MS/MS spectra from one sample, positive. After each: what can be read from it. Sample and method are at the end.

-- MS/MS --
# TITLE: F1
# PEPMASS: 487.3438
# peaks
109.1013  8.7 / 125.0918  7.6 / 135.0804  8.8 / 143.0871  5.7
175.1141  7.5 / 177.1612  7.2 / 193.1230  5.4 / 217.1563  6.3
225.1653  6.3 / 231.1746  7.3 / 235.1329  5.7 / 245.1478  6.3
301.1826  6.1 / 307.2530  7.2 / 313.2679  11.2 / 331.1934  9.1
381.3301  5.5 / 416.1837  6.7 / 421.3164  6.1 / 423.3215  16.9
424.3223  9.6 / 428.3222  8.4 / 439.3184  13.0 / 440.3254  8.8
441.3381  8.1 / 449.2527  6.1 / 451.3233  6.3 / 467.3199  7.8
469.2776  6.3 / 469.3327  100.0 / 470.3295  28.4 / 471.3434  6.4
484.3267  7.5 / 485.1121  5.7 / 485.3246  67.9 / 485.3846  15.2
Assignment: Ion formula probably C30H47O5+. RT 6.8 min.

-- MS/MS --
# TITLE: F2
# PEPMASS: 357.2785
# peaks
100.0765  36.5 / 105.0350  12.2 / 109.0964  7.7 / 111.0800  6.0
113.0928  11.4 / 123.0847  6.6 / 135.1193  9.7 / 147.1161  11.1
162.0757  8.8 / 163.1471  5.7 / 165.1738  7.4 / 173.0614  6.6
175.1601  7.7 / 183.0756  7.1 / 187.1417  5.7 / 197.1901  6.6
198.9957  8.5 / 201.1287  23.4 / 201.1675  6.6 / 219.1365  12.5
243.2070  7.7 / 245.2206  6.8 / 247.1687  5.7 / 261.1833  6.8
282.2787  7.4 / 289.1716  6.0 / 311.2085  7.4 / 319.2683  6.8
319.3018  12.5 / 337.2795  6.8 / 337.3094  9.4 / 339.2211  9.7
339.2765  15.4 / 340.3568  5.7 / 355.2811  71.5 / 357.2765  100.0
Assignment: Ion formula probably C24H37O2+. RT 6.8 min.

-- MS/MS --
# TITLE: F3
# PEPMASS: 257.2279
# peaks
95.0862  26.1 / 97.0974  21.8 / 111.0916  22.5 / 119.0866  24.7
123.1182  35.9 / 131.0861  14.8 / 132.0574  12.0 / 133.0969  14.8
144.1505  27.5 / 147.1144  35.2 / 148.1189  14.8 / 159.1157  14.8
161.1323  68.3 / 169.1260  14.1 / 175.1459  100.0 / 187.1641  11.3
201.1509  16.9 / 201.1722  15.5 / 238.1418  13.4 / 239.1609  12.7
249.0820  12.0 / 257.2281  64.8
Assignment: Small ions: 161.1323 C12H17+. RT 6.8 min.
